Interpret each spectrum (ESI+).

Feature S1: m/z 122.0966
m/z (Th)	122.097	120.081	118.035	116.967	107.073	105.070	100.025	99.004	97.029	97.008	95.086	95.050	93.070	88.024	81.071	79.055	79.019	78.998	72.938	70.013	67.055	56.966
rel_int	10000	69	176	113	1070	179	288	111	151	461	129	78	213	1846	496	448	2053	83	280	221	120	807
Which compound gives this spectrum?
Ion C8H12N+, likely [M+H]+ of C8H11N; structure open. Elutes at 4.1 min.

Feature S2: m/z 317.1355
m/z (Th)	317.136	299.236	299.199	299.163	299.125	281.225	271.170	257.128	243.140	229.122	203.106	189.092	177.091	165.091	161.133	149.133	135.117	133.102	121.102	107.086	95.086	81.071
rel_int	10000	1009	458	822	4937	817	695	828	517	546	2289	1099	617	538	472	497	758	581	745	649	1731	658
annotation	C16H22NaO5+ precursor	-	-	-	C16H20NaO4+ (H2O lost)	-	-	-	-	C15H17O2+ (CH5NaO3 lost)	C13H15O2+	C12H13O2+	C11H13O2+	C10H13O2+	C12H17+	C11H17+	C10H15+	C10H13+	C9H13+	C8H11+	C7H11+	C6H9+
Which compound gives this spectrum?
Ion C16H22NaO5+, likely [M+Na]+ of C16H22O5; structure open. Elutes at 4.1 min.

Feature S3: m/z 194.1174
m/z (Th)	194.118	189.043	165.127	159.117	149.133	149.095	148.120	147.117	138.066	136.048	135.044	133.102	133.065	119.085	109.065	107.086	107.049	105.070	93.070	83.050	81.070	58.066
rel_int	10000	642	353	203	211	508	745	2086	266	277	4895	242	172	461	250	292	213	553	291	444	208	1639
annotation	C11H16NO2+ precursor	-	-	-	-	C10H13O+ (CH3NO lost)	-	-	-	-	C8H7O2+ (C3H9N lost)	C10H13+ (CH3NO2 lost)	-	C9H11+ (C2H5NO2 lost)	C7H9O+ (C4H7NO lost)	C8H11+ (C3H5NO2 lost)	C7H7O+ (C4H9NO lost)	C8H9+ (C3H7NO2 lost)	C7H9+	C5H7O+	C6H9+	C3H8N+
Annotation?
Ion C11H16NO2+, likely [M+H]+ of C11H15NO2; structure open. Elutes at 4.2 min.

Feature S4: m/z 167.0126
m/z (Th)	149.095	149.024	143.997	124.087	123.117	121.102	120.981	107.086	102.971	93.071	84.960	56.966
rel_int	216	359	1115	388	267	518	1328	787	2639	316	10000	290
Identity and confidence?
Likely inorganic or metal-containing ion. Elutes at 4.2 min.

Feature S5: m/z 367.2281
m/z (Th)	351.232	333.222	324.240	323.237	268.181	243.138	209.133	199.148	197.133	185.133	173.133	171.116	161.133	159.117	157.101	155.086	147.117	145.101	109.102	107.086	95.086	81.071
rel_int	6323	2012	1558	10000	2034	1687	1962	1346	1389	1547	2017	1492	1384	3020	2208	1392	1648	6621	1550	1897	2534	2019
annotation	-	-	-	C23H31O+ (CO2 lost)	-	C16H19O2+	C16H17+	C15H19+	C15H17+	C14H17+	C13H17+	C13H15+	C12H17+	C12H15+	C12H13+	C12H11+	C11H15+	C11H13+	C8H13+	C8H11+	C7H11+	C6H9+
What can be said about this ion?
Tentative composition C24H31O3+. Elutes at 4.2 min.

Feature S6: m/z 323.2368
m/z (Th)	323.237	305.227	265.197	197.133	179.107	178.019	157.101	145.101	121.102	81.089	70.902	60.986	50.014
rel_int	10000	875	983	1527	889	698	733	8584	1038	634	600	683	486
annotation	C23H31O+ precursor	C23H29+ (H2O lost)	C20H25+ (C3H6O lost)	C15H17+	-	-	C12H13+	C11H13+	C9H13+	-	-	-	-
Which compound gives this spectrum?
Tentative composition C23H31O+. Elutes at 4.2 min.
Ranked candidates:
Cc1ccc2c(c1)CCC1C3CCC4(C)CCC(=O)C34CCC21C as [M+H]+ (13%)
C=CC1=C(C(=CC)C(=O)C(=CC)C=C2CCCCC2=C)CCCC1 as [M+H]+ (7%)
hydroxy-23-oxo-24,25,26,27-tetranorcalciol, C=C1C(=CC=C2CCCC3(C)C2CCC3C(C)CC=O)CC(O)CC1O as [M+H-2H2O]+ (7%)
something else (73%)

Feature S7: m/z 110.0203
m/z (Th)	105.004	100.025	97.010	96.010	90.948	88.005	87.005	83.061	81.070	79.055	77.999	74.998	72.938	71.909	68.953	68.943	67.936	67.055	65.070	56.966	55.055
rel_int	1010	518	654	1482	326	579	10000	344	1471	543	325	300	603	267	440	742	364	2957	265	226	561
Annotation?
Likely magnesium adduct ion: MgC2H4N3O+. A better scan would help confirm this. Elutes at 4.2 min.

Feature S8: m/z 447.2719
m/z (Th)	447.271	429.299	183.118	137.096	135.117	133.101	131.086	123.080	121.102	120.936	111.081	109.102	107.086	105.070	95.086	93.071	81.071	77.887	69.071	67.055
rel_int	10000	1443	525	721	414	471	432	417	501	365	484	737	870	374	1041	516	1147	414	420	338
annotation	C24H40NaO6+ precursor	-	C14H15+	C9H13O+	C10H15+	C10H13+	C10H11+	C8H11O+	C9H13+	-	C7H11O+	C8H13+	C8H11+	C8H9+	C7H11+	C7H9+	C6H9+	-	C5H9+	C5H7+
What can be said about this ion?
Ion C24H40NaO6+, likely [M+Na]+ of C24H40O6; structure open. Likely class: Steroids and steroid derivatives. A better scan would help confirm this. Elutes at 4.2 min.

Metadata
Source: Rattus norvegicus
MS platform: Q Exactive
Study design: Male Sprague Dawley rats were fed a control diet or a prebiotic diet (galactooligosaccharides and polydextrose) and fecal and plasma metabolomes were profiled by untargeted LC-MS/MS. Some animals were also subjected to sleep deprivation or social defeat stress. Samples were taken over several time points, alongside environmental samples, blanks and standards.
Sample metadata: strain: Sprague Dawley; method: C18 reverse phase, positive mode, Q Exactive; time: time point 3; latitude and longitude as deposited: 42.06 N, 87.67 W; treatment: control diet; extract: methanol-water methanol-water (1:1); sleep: ad libitum; material: feces
Data set: ONR Primary - Stool and Plasma
